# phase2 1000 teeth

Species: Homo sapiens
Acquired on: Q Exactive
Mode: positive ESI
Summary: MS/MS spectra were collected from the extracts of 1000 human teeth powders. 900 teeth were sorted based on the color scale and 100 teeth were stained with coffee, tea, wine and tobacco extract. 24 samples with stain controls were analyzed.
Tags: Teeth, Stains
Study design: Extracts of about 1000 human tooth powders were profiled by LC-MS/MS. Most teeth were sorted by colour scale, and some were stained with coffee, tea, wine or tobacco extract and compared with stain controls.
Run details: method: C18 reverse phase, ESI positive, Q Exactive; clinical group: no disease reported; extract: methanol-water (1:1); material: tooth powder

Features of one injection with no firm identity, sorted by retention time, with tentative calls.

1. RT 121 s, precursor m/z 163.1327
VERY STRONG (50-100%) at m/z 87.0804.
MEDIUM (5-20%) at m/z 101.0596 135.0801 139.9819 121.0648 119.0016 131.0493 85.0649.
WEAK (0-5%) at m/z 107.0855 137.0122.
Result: Ion C8H19O3+, likely [M+H]+ of C8H18O3; structure open. Confidence 0.88.
Peak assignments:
  m/z 85.0649 C5H9O+
  m/z 87.0804 C5H11O+
  m/z 101.0596 C5H9O2+

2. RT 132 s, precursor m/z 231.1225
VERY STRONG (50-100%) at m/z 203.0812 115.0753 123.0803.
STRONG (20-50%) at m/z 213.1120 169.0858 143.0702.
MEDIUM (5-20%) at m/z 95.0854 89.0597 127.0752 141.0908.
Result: Tentative composition C11H19O5+. Confidence 0.80.
Peak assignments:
  m/z 89.0597 C4H9O2+
  m/z 95.0854 C7H11+
  m/z 115.0753 C6H11O2+
  m/z 123.0803 C8H11O+
  m/z 127.0752 C7H11O2+
  m/z 141.0908 C8H13O2+
  m/z 143.0702 C7H11O3+
  m/z 169.0858 C9H13O3+
  m/z 213.1120 C11H17O4+

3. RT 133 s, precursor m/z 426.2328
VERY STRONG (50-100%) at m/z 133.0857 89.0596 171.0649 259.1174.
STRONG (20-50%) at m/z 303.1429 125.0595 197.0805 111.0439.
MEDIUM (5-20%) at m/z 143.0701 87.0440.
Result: Small ions: 171.0649 C8H11O4+, 143.0701 C7H11O3+, 133.0857 C6H13O3+, 125.0595 C7H9O2+, 111.0439 C6H7O2+, 89.0596 C4H9O2+, 87.0440 C4H7O2+. Possible markers: 133.0857 (polyethylene glycol unit), 89.0596 (polyethylene glycol unit).

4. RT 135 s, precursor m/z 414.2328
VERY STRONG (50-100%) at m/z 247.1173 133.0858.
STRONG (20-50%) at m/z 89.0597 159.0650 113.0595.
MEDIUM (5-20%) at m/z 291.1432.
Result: Tentative composition C17H36NO10+. Class: Fatty Acyls. A better scan would help confirm this. Confidence 0.89.
Peak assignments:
  m/z 89.0597 C4H9O2+
  m/z 113.0595 C6H9O2+
  m/z 133.0858 C6H13O3+
  m/z 159.0650 C7H11O4+

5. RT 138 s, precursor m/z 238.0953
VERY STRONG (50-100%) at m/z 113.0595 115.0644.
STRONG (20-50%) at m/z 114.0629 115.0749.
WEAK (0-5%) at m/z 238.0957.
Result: Small ions: 115.0749 C6H11O2+, 113.0595 C6H9O2+.

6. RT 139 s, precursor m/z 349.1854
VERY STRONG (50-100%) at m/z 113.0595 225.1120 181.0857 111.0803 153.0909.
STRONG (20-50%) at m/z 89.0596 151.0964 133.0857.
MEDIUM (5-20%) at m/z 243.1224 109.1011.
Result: Tentative composition C16H29O8+. Another ion of the same compound would help confirm this. Confidence 0.72.
Peak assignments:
  m/z 89.0596 C4H9O2+
  m/z 109.1011 C8H13+
  m/z 111.0803 C7H11O+
  m/z 113.0595 C6H9O2+
  m/z 133.0857 C6H13O3+
  m/z 151.0964 C6H15O4+
  m/z 153.0909 C9H13O2+
  m/z 181.0857 C10H13O3+
  m/z 243.1224 C12H19O5+

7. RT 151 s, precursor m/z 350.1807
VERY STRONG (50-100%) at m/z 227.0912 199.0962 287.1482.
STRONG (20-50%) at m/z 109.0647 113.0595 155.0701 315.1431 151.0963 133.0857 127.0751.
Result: Ion C15H28NO8+, likely [M+NH4]+ of C15H24O8; structure open. Confidence 0.93.
Peak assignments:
  m/z 109.0647 C7H9O+
  m/z 113.0595 C6H9O2+
  m/z 127.0751 C7H11O2+
  m/z 133.0857 C6H13O3+
  m/z 151.0963 C6H15O4+
  m/z 155.0701 C8H11O3+
  m/z 199.0962 C10H15O4+
  m/z 287.1482 C14H23O6+
  m/z 315.1431 C15H23O7+

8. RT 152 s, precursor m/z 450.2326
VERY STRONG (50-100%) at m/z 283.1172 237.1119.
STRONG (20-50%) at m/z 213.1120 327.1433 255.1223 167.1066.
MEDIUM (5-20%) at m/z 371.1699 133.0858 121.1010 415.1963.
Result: Small ions: 133.0858 C6H13O3+, 121.1010 C9H13+.

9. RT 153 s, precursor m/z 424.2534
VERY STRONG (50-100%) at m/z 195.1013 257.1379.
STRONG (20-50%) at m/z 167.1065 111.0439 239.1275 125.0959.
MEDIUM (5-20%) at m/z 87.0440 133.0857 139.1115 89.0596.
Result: Small ions: 139.1115 C9H15O+, 133.0857 C6H13O3+, 125.0959 C8H13O+, 111.0439 C6H7O2+, 89.0596 C4H9O2+, 87.0440 C4H7O2+.

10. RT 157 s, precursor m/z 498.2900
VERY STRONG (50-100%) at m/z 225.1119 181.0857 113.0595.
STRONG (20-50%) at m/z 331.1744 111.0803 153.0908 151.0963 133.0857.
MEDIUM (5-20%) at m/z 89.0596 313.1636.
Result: Tentative composition C22H44NO11+. Confidence 0.57.
Peak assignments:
  m/z 89.0596 C4H9O2+
  m/z 111.0803 C7H11O+
  m/z 113.0595 C6H9O2+
  m/z 133.0857 C6H13O3+
  m/z 151.0963 C6H15O4+
  m/z 153.0908 C9H13O2+
  m/z 181.0857 C10H13O3+
  m/z 225.1119 C12H17O4+

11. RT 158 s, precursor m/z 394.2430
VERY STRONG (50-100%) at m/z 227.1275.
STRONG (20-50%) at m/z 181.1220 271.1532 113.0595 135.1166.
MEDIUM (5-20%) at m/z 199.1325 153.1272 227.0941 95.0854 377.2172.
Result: Tentative composition C18H36NO8+. A better scan would help confirm this. Some main peaks are unassigned, so the spectrum may be mixed.

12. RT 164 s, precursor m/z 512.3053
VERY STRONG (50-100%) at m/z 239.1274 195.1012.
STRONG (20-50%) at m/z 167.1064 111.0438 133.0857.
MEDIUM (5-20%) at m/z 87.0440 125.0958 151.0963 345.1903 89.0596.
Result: Small ions: 151.0963 C6H15O4+, 133.0857 C6H13O3+, 125.0958 C8H13O+, 111.0438 C6H7O2+, 89.0596 C4H9O2+, 87.0440 C4H7O2+. Possible markers: 133.0857 (polyethylene glycol unit).

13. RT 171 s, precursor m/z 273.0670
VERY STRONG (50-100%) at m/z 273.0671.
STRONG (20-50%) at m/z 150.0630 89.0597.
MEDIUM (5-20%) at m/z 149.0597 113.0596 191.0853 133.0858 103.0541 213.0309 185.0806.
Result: Small ions: 103.0541 C8H7+. Tentative formulas, best first: C7H18N2O5PS+ (86% of fragment height).

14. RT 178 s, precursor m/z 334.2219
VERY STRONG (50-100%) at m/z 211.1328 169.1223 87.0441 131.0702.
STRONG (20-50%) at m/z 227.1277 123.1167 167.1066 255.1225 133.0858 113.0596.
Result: Tentative composition C16H32NO6+. Confidence 0.59.
Peak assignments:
  m/z 87.0441 C4H7O2+
  m/z 113.0596 C6H9O2+
  m/z 123.1167 C9H15+
  m/z 131.0702 C6H11O3+
  m/z 133.0858 C6H13O3+
  m/z 167.1066 C10H15O2+
  m/z 169.1223 C10H17O2+

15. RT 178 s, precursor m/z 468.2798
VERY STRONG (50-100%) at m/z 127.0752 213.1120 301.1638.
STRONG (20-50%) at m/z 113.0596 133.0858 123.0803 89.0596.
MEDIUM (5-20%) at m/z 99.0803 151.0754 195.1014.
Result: Ion C21H42NO10+, likely [M+NH4]+ of C21H38O10; structure open. A better scan would help confirm this. Confidence 0.83.
Peak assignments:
  m/z 89.0596 C4H9O2+
  m/z 99.0803 C6H11O+
  m/z 113.0596 C6H9O2+
  m/z 123.0803 C8H11O+
  m/z 127.0752 C7H11O2+
  m/z 133.0858 C6H13O3+
  m/z 151.0754 C9H11O2+
  m/z 195.1014 C11H15O3+
  m/z 213.1120 C11H17O4+

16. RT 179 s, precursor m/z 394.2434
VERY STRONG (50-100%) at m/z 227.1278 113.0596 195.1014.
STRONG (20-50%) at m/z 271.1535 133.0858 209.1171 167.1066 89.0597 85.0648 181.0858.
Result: Ion C18H36NO8+, likely [M+NH4]+ of C18H32O8; structure open. A better scan would help confirm this. Confidence 0.88.
Peak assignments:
  m/z 85.0648 C5H9O+
  m/z 89.0597 C4H9O2+
  m/z 113.0596 C6H9O2+
  m/z 133.0858 C6H13O3+
  m/z 167.1066 C10H15O2+
  m/z 181.0858 C10H13O3+
  m/z 195.1014 C11H15O3+
  m/z 209.1171 C12H17O3+

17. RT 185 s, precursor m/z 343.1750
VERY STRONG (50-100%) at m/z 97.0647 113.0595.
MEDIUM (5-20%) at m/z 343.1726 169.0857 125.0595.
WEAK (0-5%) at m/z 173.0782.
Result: Tentative formulas, best first: C17H27O7+ (95% of fragment height). Assuming C17H27O7+: fragment formulas: 169.0857 C9H13O3+, 125.0595 C7H9O2+, 113.0595 C6H9O2+, 97.0647 C6H9O+.

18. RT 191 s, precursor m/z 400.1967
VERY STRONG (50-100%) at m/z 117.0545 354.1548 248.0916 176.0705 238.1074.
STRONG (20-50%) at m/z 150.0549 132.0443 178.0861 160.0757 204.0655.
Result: Precursor loses C2H6O to 354.1548. Tentative formulas, best first: C19H30NO8+ (89% of fragment height). If right, neutral C19H26O8, [M+NH4]+. Assuming C19H30NO8+: fragment formulas: 354.1548 C17H24NO7+, 238.1074 C12H16NO4+, 204.0655 C11H10NO3+, 178.0861 C10H12NO2+, 176.0705 C10H10NO2+, 160.0757 C10H10NO+, 150.0549 C8H8NO2+, 117.0545 C5H9O3+.

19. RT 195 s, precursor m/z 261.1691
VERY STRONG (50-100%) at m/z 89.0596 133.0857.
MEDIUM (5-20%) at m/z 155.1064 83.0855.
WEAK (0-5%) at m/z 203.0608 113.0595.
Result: Ion C13H25O5+, likely [M+H]+ of C13H24O5; structure open. Confidence 0.85.
Peak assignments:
  m/z 83.0855 C6H11+
  m/z 89.0596 C4H9O2+
  m/z 113.0595 C6H9O2+
  m/z 133.0857 C6H13O3+
  m/z 155.1064 C9H15O2+

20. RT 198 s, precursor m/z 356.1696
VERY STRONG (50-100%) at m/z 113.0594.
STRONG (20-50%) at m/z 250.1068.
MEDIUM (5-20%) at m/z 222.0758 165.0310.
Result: Tentative composition C17H26NO7+. Confidence 0.69.
Peak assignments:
  m/z 113.0594 C6H9O2+
  m/z 222.0758 C11H12NO4+
  m/z 250.1068 C13H16NO4+

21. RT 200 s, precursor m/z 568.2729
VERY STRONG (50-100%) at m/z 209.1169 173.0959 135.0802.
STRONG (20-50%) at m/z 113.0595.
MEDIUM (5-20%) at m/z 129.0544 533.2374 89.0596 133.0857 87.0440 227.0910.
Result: Precursor loses H2O + NH3 to 533.2374. Small ions: 135.0802 C9H11O+, 133.0857 C6H13O3+, 129.0544 C6H9O3+, 113.0595 C6H9O2+, 89.0596 C4H9O2+, 87.0440 C4H7O2+. Tentative formulas, best first: C28H42NO11+ (100% of fragment height).

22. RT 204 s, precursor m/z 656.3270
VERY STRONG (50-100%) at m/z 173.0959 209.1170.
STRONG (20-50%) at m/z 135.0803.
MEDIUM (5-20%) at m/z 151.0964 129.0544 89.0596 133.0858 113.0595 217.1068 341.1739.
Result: Tentative formulas, best first: C32H50NO13+ (97% of fragment height). If right, neutral C32H46O13, [M+NH4]+. Assuming C32H50NO13+: fragment formulas: 341.1739 C21H25O4+, 217.1068 C10H17O5+, 209.1170 C12H17O3+, 173.0959 C12H13O+, 151.0964 C6H15O4+, 135.0803 C9H11O+, 133.0858 C6H13O3+, 129.0544 C6H9O3+, 113.0595 C6H9O2+, 89.0596 C4H9O2+.

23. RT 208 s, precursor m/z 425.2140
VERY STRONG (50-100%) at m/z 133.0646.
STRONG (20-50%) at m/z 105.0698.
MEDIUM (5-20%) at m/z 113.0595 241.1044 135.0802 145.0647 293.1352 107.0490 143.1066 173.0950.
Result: Ion C20H34NaO8+, likely [M+Na]+ of C20H34O8; structure open. Another ion of the same compound would help confirm this. Confidence 0.90.
Peak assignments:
  m/z 105.0698 C8H9+
  m/z 107.0490 C7H7O+
  m/z 113.0595 C6H9O2+
  m/z 133.0646 C9H9O+
  m/z 135.0802 C9H11O+
  m/z 143.1066 C8H15O2+
  m/z 145.0647 C10H9O+
  m/z 173.0950 C12H13O+
  m/z 241.1044 C10H18NaO5+
  m/z 293.1352 C14H22NaO5+

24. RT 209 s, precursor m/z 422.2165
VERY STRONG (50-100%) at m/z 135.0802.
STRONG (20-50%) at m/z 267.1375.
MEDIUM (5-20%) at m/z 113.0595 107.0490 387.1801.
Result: Tentative composition C22H32NO7+. Confidence 0.77.
Peak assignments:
  m/z 107.0490 C7H7O+
  m/z 113.0595 C6H9O2+
  m/z 135.0802 C9H11O+
  m/z 387.1801 C22H27O6+

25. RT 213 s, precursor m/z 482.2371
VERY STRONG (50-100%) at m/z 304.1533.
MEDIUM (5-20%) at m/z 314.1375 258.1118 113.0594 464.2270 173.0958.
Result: Small ions: 113.0594 C6H9O2+.

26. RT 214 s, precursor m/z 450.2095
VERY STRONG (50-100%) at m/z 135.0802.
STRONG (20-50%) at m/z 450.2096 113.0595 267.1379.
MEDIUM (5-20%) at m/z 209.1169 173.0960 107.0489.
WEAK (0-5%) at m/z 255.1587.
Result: Small ions: 135.0802 C9H11O+, 113.0595 C6H9O2+, 107.0489 C7H7O+. Tentative formulas, best first: C21H33NNaO8+ (98% of fragment height).

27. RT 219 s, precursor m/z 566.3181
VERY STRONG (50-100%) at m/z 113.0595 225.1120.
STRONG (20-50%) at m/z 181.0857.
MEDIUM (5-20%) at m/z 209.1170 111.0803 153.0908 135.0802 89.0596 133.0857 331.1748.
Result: Small ions: 135.0802 C9H11O+, 133.0857 C6H13O3+, 113.0595 C6H9O2+, 111.0803 C7H11O+, 89.0596 C4H9O2+. Tentative formulas, best first: C26H48NO12+ (95% of fragment height).

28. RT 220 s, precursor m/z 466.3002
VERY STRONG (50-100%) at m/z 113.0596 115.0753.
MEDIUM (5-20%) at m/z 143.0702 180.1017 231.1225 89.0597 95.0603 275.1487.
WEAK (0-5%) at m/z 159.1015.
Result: Tentative composition C22H44NO9+. Confidence 0.60.
Peak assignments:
  m/z 89.0597 C4H9O2+
  m/z 113.0596 C6H9O2+
  m/z 115.0753 C6H11O2+
  m/z 143.0702 C7H11O3+
  m/z 159.1015 C8H15O3+
  m/z 180.1017 C10H14NO2+
  m/z 231.1225 C11H19O5+
  m/z 275.1487 C13H23O6+

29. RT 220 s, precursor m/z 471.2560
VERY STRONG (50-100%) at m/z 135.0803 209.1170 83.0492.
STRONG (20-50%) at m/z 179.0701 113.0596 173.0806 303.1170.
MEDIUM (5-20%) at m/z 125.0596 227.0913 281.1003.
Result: Small ions: 173.0806 C8H13O4+, 135.0803 C9H11O+, 125.0596 C7H9O2+, 113.0596 C6H9O2+, 83.0492 C5H7O+.

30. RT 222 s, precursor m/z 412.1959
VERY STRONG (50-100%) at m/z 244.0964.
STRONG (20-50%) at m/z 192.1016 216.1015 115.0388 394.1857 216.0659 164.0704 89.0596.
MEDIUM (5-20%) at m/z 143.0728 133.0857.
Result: Precursor loses H2O to 394.1857. Small ions: 133.0857 C6H13O3+, 115.0388 C5H7O3+, 89.0596 C4H9O2+. Possible markers: 89.0596 (polyethylene glycol unit).

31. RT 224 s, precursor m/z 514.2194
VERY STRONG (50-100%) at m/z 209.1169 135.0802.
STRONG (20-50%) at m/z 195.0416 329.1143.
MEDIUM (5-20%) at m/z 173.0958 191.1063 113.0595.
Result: Small ions: 135.0802 C9H11O+, 113.0595 C6H9O2+. Tentative formulas, best first: C24H37NO9P+ (96% of fragment height); C29H33NNaO6+ (93% of fragment height).

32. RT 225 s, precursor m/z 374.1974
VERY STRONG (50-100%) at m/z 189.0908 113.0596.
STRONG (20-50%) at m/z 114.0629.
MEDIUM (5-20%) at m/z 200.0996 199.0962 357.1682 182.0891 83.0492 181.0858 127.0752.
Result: Small ions: 127.0752 C7H11O2+, 113.0596 C6H9O2+, 83.0492 C5H7O+.

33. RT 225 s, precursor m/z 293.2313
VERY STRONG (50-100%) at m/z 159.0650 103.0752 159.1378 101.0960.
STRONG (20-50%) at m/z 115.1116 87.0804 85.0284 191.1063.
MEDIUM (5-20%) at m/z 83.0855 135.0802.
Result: Ion C15H33O5+, likely [M+H]+ of C15H32O5; structure open. Confidence 0.79.
Peak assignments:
  m/z 83.0855 C6H11+
  m/z 85.0284 C4H5O2+
  m/z 87.0804 C5H11O+
  m/z 101.0960 C6H13O+
  m/z 103.0752 C5H11O2+
  m/z 115.1116 C7H15O+
  m/z 135.0802 C9H11O+
  m/z 159.1378 C9H19O2+

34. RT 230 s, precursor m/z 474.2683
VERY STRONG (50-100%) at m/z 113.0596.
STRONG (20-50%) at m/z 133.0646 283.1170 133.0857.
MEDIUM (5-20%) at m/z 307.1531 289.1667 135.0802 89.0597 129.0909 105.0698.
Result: Tentative composition C23H40NO9+. Confidence 0.54.
Peak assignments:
  m/z 89.0597 C4H9O2+
  m/z 105.0698 C8H9+
  m/z 113.0596 C6H9O2+
  m/z 129.0909 C7H13O2+
  m/z 133.0646 C9H9O+
  m/z 133.0857 C6H13O3+
  m/z 135.0802 C9H11O+
  m/z 283.1170 C14H19O6+
